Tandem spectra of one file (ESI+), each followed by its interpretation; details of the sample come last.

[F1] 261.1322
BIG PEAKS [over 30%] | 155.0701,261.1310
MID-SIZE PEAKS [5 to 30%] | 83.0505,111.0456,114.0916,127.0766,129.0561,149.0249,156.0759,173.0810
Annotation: Probably not a sample metabolite as such: magnesium adduct ion, MgC12H19N3O2+. Estimated probability 0.65. It comes off at 1.6 min.

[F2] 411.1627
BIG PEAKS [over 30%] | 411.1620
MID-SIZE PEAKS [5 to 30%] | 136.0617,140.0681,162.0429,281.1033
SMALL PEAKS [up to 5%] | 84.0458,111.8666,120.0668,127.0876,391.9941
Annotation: C16H23N6O7+; most likely C16H22N6O7 as [M+H]+. No structure assigned. A better scan would help confirm this. Estimated probability 0.74. It comes off at 1.6 min.
Peaks: 120.0668 C4H10NO3+; 127.0876 C6H11N2O+; 162.0429 C8H6N2O2+•; 411.1620 C16H23N6O7+ precursor

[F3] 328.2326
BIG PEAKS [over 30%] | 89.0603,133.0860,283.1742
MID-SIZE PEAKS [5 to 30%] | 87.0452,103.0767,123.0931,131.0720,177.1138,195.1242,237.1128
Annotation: [M+NH4]+ of C14H30O7; best candidate, uncertain: CCOCCOCCOCCOCCOCCOCCO. Class: Organooxygen compounds. Estimated probability 0.62. It comes off at 1.6 min.
Candidates for C14H30O7 [M+NH4]+, with the chance of each: CCOCCOCCOCCOCCOCCOCCO (0.62); not listed (0.38)
Peaks: 87.0452 C4H7O2+; 89.0603 C4H9O2+; 195.1242 C8H19O5+; 283.1742 C12H27O7+ (loss of C2H7N)

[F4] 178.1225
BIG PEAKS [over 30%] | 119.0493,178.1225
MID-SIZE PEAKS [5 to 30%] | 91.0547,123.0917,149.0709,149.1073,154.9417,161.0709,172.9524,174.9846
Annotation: The ion is C11H16NO+. It comes off at 1.7 min.

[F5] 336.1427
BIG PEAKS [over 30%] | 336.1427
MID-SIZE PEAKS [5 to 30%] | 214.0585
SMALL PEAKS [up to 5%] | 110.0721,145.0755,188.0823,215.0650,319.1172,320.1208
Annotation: C16H19N5NaO2+; most likely C16H19N5O2 as [M+Na]+. No structure assigned. Estimated probability 0.82. It comes off at 1.7 min.
Peaks: 110.0721 C5H8N3+; 145.0755 C9H9N2+; 188.0823 C10H10N3O+; 214.0585 C9H9N3NaO2+; 319.1172 C16H16N4NaO2+ (loss of NH3); 336.1427 C16H19N5NaO2+ precursor

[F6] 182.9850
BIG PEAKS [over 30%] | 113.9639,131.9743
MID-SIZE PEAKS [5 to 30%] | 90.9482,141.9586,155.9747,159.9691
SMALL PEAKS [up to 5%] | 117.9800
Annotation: Reads as inorganic or metal-containing ion. Estimated probability 0.80. It comes off at 1.7 min.

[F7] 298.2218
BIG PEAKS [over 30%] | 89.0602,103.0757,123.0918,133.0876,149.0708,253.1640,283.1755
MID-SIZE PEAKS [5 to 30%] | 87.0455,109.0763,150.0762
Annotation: Ion formula probably C13H32NO6+. A better scan would help confirm this. It comes off at 1.7 min.

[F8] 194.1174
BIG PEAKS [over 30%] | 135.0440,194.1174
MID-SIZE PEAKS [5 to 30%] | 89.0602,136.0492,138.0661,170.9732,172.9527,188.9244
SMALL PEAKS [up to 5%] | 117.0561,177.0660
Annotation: The ion is C11H16NO2+. A better scan would help confirm this. Estimated probability 0.94. It comes off at 1.7 min.
Peaks: 135.0440 C8H7O2+ (loss of C3H9N); 194.1174 C11H16NO2+ precursor

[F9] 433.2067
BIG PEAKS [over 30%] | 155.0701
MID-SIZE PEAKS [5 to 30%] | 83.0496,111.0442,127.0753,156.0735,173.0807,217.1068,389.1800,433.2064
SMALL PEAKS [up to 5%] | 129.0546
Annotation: [M+H]+ of C20H32O10; best candidate, uncertain: 1,4,7,14,17,20-hexaoxacyclohexacosane-8,13,21,26-tetrone, O=C1CCCCC(=O)OCCOCCOC(=O)CCCCC(=O)OCCOCCO1. Class: Carboxylic acids and derivatives. Estimated probability 0.67. It comes off at 1.7 min.
Candidates for C20H32O10 [M+H]+, with the chance of each: 1,4,7,14,17,20-hexaoxacyclohexacosane-8,13,21,26-tetrone, O=C1CCCCC(=O)OCCOCCOC(=O)CCCCC(=O)OCCOCCO1 (0.67); not listed (0.33)
Peaks: 83.0496 C5H7O+; 111.0442 C6H7O2+; 127.0753 C7H11O2+; 129.0546 C6H9O3+; 389.1800 C18H29O9+ (loss of C2H4O); 433.2064 C20H33O10+ precursor

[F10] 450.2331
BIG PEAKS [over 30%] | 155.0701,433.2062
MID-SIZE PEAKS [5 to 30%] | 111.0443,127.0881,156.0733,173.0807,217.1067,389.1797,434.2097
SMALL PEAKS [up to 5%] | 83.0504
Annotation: [M+NH4]+ of C20H32O10, probably 1,4,7,14,17,20-hexaoxacyclohexacosane-8,13,21,26-tetrone, O=C1CCCCC(=O)OCCOCCOC(=O)CCCCC(=O)OCCOCCO1. Class: Carboxylic acids and derivatives. Estimated probability 0.74. It comes off at 1.7 min.
Candidates for C20H32O10 [M+NH4]+, with the chance of each: 1,4,7,14,17,20-hexaoxacyclohexacosane-8,13,21,26-tetrone, O=C1CCCCC(=O)OCCOCCOC(=O)CCCCC(=O)OCCOCCO1 (0.74); not listed (0.26)
Peaks: 111.0443 C6H7O2+; 389.1797 C18H29O9+ (loss of C2H7NO); 433.2062 C20H33O10+ (loss of NH3)

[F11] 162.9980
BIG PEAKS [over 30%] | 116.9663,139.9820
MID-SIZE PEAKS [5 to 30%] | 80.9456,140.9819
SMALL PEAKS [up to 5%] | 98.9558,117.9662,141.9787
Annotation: Reads as inorganic or metal-containing ion. Estimated probability 0.80. It comes off at 1.7 min.

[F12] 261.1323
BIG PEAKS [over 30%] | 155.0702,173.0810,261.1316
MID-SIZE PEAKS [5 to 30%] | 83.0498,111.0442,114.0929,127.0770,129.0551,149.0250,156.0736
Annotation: Probably not a sample metabolite as such: magnesium adduct ion, MgC12H19N3O2+. Estimated probability 0.65. It comes off at 1.7 min.

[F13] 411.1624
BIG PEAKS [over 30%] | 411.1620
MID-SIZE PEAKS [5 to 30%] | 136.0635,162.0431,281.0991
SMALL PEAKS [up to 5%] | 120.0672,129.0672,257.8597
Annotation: C16H23N6O7+; most likely C16H22N6O7 as [M+H]+. No structure assigned. Class: Purine nucleosides. Estimated probability 0.81. It comes off at 1.7 min.
Candidates for C16H22N6O7 [M+H]+, with the chance of each: CCC1OC(n2cnc3c(NC(=O)NC(C(=O)O)C(C)O)ncnc32)C(O)C1O (in silico) (0.13); not listed (0.87)
Peaks: 129.0672 C5H9N2O2+; 136.0635 C7H8N2O+•; 162.0431 C8H6N2O2+•; 281.0991 C10H13N6O4+; 411.1620 C16H23N6O7+ precursor

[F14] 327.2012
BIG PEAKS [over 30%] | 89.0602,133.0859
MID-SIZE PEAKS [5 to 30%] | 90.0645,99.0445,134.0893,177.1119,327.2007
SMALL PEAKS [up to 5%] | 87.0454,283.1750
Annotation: [M+H]+ of C14H30O8, probably heptaethylene glycol, OCCOCCOCCOCCOCCOCCOCCO. Class: Organooxygen compounds. Estimated probability 0.71. It comes off at 1.8 min.
Candidates for C14H30O8 [M+H]+, with the chance of each: heptaethylene glycol, OCCOCCOCCOCCOCCOCCOCCO (0.71); not listed (0.29)
Peaks: 89.0602 C4H9O2+ (piece *CCOCCO); 99.0445 C5H7O2+; 177.1119 C8H17O4+ (piece *CCOCCOCCOCCO); 283.1750 C12H27O7+ (loss of C2H4O); 327.2007 C14H31O8+ precursor

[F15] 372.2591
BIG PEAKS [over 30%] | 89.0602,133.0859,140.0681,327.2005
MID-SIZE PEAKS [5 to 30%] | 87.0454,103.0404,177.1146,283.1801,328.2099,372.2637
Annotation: The ion is C16H38NO8+. Class: Organooxygen compounds. A better scan would help confirm this. Estimated probability 0.93. It comes off at 1.8 min.
Peaks: 89.0602 C4H9O2+; 177.1146 C11H15NO+•; 327.2005 C14H31O8+ (loss of C2H7N); 372.2637 C16H38NO8+ precursor

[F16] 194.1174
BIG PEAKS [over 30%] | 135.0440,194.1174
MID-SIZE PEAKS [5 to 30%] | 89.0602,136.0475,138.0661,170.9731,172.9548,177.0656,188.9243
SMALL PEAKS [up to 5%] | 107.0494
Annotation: The ion is C11H16NO2+. A better scan would help confirm this. Estimated probability 0.96. It comes off at 1.8 min.
Peaks: 107.0494 C7H7O+ (loss of C4H9NO); 135.0440 C8H7O2+ (loss of C3H9N); 194.1174 C11H16NO2+ precursor

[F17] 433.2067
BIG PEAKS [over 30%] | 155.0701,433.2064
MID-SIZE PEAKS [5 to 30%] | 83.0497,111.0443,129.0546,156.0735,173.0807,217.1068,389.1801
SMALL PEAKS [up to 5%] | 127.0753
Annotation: [M+H]+ of C20H32O10; best candidate, uncertain: 1,4,7,14,17,20-hexaoxacyclohexacosane-8,13,21,26-tetrone, O=C1CCCCC(=O)OCCOCCOC(=O)CCCCC(=O)OCCOCCO1. Class: Carboxylic acids and derivatives. Estimated probability 0.67. It comes off at 1.8 min.
Candidates for C20H32O10 [M+H]+, with the chance of each: 1,4,7,14,17,20-hexaoxacyclohexacosane-8,13,21,26-tetrone, O=C1CCCCC(=O)OCCOCCOC(=O)CCCCC(=O)OCCOCCO1 (0.67); not listed (0.33)
Peaks: 83.0497 C5H7O+; 111.0443 C6H7O2+; 127.0753 C7H11O2+; 129.0546 C6H9O3+; 389.1801 C18H29O9+ (loss of C2H4O); 433.2064 C20H33O10+ precursor

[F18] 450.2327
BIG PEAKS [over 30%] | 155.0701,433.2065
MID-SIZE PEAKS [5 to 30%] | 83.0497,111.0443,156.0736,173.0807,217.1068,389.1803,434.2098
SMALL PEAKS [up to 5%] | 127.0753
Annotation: [M+NH4]+ of C20H32O10, probably 1,4,7,14,17,20-hexaoxacyclohexacosane-8,13,21,26-tetrone, O=C1CCCCC(=O)OCCOCCOC(=O)CCCCC(=O)OCCOCCO1. Class: Carboxylic acids and derivatives. Estimated probability 0.74. It comes off at 1.8 min.
Candidates for C20H32O10 [M+NH4]+, with the chance of each: 1,4,7,14,17,20-hexaoxacyclohexacosane-8,13,21,26-tetrone, O=C1CCCCC(=O)OCCOCCOC(=O)CCCCC(=O)OCCOCCO1 (0.74); not listed (0.26)
Peaks: 83.0497 C5H7O+; 111.0443 C6H7O2+; 127.0753 C7H11O2+; 389.1803 C18H29O9+ (loss of C2H7NO); 433.2065 C20H33O10+ (loss of NH3)

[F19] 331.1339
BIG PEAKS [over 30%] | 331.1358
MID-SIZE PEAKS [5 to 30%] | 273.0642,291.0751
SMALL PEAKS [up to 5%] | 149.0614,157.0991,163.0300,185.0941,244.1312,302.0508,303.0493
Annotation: Formula: undetermined. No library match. It comes off at 1.8 min.

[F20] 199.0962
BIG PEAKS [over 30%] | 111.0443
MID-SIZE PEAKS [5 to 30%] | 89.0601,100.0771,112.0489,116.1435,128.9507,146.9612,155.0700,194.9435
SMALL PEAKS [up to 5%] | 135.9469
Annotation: The ion is C10H15O4+. A better scan would help confirm this. Estimated probability 0.97. It comes off at 1.8 min.
Peaks: 89.0601 C4H9O2+; 111.0443 C6H7O2+ (loss of C4H8O2)

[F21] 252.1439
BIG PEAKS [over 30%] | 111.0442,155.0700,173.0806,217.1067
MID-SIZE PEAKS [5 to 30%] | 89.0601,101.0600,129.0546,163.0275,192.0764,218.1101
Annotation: Tentatively 6-[2-(2-hydroxyethoxy)ethoxy]-6-oxohexanoic acid, O=C(O)CCCCC(=O)OCCOCCO or a related isomer (C10H18O6, [M+NH4]+). Estimated probability 0.52. It comes off at 1.9 min.
Candidates for C10H18O6 [M+NH4]+, with the chance of each: 6-[2-(2-hydroxyethoxy)ethoxy]-6-oxohexanoic acid, O=C(O)CCCCC(=O)OCCOCCO (0.41); bis(2-hydroxyethyl) hexanedioate, O=C(CCCCC(=O)OCCO)OCCO (0.22); bis(2-hydroxyethyl) 3-methylpentanedioate, CC(CC(=O)OCCO)CC(=O)OCCO (0.04); not listed (0.33)
Peaks: 89.0601 C4H9O2+; 101.0600 C5H9O2+; 111.0442 C6H7O2+; 129.0546 C6H9O3+

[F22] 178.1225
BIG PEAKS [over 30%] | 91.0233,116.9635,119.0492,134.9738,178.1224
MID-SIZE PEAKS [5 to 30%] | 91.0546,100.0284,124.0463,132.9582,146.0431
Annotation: The ion is C11H16NO+. Some main peaks are unassigned, so the spectrum may be mixed. It comes off at 1.9 min.

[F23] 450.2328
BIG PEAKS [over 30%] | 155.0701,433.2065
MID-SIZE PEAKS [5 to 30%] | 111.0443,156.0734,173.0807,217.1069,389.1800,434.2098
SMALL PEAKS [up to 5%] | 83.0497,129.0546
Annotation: [M+NH4]+ of C20H32O10, probably 1,4,7,14,17,20-hexaoxacyclohexacosane-8,13,21,26-tetrone, O=C1CCCCC(=O)OCCOCCOC(=O)CCCCC(=O)OCCOCCO1. Class: Carboxylic acids and derivatives. Estimated probability 0.74. It comes off at 1.9 min.
Candidates for C20H32O10 [M+NH4]+, with the chance of each: 1,4,7,14,17,20-hexaoxacyclohexacosane-8,13,21,26-tetrone, O=C1CCCCC(=O)OCCOCCOC(=O)CCCCC(=O)OCCOCCO1 (0.74); not listed (0.26)
Peaks: 83.0497 C5H7O+; 111.0443 C6H7O2+; 129.0546 C6H9O3+; 389.1800 C18H29O9+ (loss of C2H7NO); 433.2065 C20H33O10+ (loss of NH3)

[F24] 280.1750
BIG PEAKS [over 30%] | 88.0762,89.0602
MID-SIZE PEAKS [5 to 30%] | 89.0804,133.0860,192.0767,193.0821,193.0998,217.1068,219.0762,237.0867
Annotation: Ion formula probably C12H26NO6+. A better scan would help confirm this. Estimated probability 0.72. It comes off at 1.9 min.
Peaks: 89.0602 C4H9O2+

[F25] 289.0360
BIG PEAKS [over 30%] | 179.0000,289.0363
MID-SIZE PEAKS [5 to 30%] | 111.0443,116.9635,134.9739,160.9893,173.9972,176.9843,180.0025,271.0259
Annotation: Reads as metal adduct ion. Estimated probability 0.61. It comes off at 2.0 min.

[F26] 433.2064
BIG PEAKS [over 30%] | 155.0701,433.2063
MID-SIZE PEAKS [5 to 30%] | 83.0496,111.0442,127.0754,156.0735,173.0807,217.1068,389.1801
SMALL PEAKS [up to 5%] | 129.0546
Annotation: [M+H]+ of C20H32O10; best candidate, uncertain: 1,4,7,14,17,20-hexaoxacyclohexacosane-8,13,21,26-tetrone, O=C1CCCCC(=O)OCCOCCOC(=O)CCCCC(=O)OCCOCCO1. Class: Carboxylic acids and derivatives. Estimated probability 0.67. It comes off at 2.0 min.
Candidates for C20H32O10 [M+H]+, with the chance of each: 1,4,7,14,17,20-hexaoxacyclohexacosane-8,13,21,26-tetrone, O=C1CCCCC(=O)OCCOCCOC(=O)CCCCC(=O)OCCOCCO1 (0.67); not listed (0.33)
Peaks: 83.0496 C5H7O+; 111.0442 C6H7O2+; 127.0754 C7H11O2+; 129.0546 C6H9O3+; 389.1801 C18H29O9+ (loss of C2H4O); 433.2063 C20H33O10+ precursor

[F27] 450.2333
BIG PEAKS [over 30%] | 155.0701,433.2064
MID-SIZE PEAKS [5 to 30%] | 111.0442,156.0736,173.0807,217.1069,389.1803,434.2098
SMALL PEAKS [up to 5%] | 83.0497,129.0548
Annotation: [M+NH4]+ of C20H32O10, probably 1,4,7,14,17,20-hexaoxacyclohexacosane-8,13,21,26-tetrone, O=C1CCCCC(=O)OCCOCCOC(=O)CCCCC(=O)OCCOCCO1. Class: Carboxylic acids and derivatives. Estimated probability 0.74. It comes off at 2.0 min.
Candidates for C20H32O10 [M+NH4]+, with the chance of each: 1,4,7,14,17,20-hexaoxacyclohexacosane-8,13,21,26-tetrone, O=C1CCCCC(=O)OCCOCCOC(=O)CCCCC(=O)OCCOCCO1 (0.74); not listed (0.26)
Peaks: 83.0497 C5H7O+; 111.0442 C6H7O2+; 129.0548 C6H9O3+; 389.1803 C18H29O9+ (loss of C2H7NO); 433.2064 C20H33O10+ (loss of NH3)

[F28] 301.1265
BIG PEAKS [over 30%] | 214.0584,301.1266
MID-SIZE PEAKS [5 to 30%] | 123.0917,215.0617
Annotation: The ion is C12H22NaO7+. This ion alone may not settle the call. It comes off at 2.0 min.

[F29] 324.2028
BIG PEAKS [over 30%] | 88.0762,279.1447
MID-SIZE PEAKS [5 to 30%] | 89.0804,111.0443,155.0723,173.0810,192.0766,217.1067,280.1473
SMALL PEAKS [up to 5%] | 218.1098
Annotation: Ion formula probably C14H30NO7+. A better scan would help confirm this. Estimated probability 0.87. It comes off at 2.0 min.
Peaks: 111.0443 C6H7O2+; 279.1447 C12H23O7+ (loss of C2H7N)

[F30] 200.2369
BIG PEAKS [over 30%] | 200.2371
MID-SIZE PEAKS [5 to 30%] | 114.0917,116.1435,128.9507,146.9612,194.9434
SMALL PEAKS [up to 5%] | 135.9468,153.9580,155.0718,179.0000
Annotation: Ion formula probably C13H30N+. It comes off at 2.0 min.

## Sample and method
Sample origin: Homo sapiens
MS platform: Q Exactive
Preparation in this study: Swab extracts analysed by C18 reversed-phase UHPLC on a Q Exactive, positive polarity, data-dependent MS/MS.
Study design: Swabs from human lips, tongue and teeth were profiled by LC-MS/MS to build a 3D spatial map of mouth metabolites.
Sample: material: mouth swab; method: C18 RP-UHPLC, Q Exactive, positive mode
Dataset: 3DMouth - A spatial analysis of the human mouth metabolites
Keywords: Human, Swab, Mouth, Teeth
MassIVE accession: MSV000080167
